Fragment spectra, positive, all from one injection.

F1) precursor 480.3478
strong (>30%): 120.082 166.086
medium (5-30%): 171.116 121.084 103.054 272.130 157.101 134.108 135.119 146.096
Ion formula probably C31H46NO3+. RT = 8.3 min

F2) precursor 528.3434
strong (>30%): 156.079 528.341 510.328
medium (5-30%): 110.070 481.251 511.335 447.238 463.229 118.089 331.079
[M+H]+ of C30H45N3O5; a weak lead is CC(CCC(=O)NC(Cc1cnc[nH]1)C(=O)O)C1CCC2C3C(=O)CC4CC(O)CCC4(C)C3CCC12C or something close to it. RT = 4.7 min

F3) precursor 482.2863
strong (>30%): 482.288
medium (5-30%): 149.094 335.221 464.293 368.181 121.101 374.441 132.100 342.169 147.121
Ion formula probably C27H41NNaO5+. This ion alone may not settle the call. RT = 6.2 min

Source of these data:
Source: Mus musculus
MS platform: impact
Method: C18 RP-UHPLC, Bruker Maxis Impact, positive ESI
Extract: methanol-water (1:1)
Material: caecum tissue
Health: healthy
Study: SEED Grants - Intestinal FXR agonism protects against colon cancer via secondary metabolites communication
Tags: SEED Grants, Mouse, GNPS, Metabolomics
Repository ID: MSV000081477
